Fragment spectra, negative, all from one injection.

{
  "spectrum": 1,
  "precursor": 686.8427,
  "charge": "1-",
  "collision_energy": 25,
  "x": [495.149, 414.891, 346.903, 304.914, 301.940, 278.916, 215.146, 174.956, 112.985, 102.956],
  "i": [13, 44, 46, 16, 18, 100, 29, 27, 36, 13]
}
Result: Reads as inorganic or metal-containing ion. (p = 0.80). Retention time: 23.9 min.

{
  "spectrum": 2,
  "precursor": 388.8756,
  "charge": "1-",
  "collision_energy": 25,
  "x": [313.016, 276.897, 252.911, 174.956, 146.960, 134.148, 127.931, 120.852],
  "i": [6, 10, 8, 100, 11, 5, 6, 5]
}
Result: Reads as inorganic or metal-containing ion. (p = 0.80). Retention time: 23.9 min.

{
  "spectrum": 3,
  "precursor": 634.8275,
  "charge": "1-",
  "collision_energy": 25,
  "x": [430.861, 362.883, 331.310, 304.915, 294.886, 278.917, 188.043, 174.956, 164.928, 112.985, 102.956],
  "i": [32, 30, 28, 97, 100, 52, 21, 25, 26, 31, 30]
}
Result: Reads as inorganic or metal-containing ion. (p = 0.80). Retention time: 23.9 min.

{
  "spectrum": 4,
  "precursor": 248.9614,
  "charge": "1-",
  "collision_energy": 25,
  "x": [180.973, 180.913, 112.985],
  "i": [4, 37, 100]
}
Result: Reads as inorganic or metal-containing ion. A better scan would help confirm this. (p = 0.78) The spectrum may be mixed. Retention time: 23.9 min.

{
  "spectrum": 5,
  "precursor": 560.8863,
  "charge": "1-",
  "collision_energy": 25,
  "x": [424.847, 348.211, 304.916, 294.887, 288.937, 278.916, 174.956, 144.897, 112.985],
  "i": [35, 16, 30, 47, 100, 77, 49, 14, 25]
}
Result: Reads as inorganic or metal-containing ion. (p = 0.80). Retention time: 23.9 min.

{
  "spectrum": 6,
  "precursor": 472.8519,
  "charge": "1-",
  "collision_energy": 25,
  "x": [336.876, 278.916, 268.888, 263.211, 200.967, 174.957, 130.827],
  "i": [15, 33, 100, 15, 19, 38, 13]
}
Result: Reads as inorganic or metal-containing ion. (p = 0.80). Retention time: 23.9 min.

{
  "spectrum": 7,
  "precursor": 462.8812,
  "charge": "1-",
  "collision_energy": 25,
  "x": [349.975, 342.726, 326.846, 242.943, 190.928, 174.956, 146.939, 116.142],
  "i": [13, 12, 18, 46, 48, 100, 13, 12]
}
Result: Reads as inorganic or metal-containing ion. (p = 0.80). Retention time: 23.9 min.

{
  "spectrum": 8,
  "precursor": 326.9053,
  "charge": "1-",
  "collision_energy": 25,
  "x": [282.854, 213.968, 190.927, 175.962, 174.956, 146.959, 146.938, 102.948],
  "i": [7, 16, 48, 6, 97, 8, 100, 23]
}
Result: Reads as inorganic or metal-containing ion. (p = 0.80). Retention time: 23.9 min.

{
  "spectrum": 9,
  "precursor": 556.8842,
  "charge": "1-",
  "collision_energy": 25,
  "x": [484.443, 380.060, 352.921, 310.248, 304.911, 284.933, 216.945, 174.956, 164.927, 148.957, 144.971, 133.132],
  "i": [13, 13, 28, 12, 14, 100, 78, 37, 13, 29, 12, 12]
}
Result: Reads as inorganic or metal-containing ion. (p = 0.80). Retention time: 23.9 min.

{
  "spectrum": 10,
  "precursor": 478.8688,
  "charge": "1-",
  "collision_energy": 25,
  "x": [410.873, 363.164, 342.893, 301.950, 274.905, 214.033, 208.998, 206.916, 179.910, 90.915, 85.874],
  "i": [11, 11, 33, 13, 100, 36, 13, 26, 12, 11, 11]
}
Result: Reads as inorganic or metal-containing ion. (p = 0.80). Retention time: 23.9 min.

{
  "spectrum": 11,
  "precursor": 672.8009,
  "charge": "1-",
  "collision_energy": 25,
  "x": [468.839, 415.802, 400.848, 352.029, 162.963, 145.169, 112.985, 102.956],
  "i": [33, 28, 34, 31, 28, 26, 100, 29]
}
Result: Reads as inorganic or metal-containing ion. (p = 0.65). Retention time: 23.9 min.

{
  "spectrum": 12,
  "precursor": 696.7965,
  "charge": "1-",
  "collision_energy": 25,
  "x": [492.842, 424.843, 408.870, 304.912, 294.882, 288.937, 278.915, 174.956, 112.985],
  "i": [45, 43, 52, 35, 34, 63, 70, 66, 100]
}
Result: Reads as inorganic or metal-containing ion. (p = 0.80). Retention time: 23.9 min.

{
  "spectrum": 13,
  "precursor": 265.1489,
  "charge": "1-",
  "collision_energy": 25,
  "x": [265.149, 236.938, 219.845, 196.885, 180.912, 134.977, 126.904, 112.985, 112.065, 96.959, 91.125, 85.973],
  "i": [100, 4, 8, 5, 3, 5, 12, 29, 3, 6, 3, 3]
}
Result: Reads as inorganic or metal-containing ion. (p = 0.80). Retention time: 23.9 min.

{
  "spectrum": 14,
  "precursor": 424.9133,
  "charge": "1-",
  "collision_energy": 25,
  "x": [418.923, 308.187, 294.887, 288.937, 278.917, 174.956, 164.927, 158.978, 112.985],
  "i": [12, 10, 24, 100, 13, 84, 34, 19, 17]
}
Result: Reads as inorganic or metal-containing ion. (p = 0.80). Retention time: 23.9 min.

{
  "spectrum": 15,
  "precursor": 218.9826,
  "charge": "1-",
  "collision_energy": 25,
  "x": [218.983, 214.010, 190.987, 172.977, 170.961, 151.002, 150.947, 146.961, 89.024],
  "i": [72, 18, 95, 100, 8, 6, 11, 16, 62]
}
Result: Reads as inorganic or metal-containing ion. (p = 0.80). Retention time: 23.9 min.

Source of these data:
Sample origin: Homo sapiens
Acquired on: ABI Sciex 6600 TripleTOF
Preparation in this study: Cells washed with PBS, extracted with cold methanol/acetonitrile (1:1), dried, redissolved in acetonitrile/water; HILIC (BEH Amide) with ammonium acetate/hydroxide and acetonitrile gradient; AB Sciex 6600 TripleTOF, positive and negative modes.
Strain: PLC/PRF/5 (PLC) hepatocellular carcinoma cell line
Genotype: wild type
Material: Cultured cells
Sample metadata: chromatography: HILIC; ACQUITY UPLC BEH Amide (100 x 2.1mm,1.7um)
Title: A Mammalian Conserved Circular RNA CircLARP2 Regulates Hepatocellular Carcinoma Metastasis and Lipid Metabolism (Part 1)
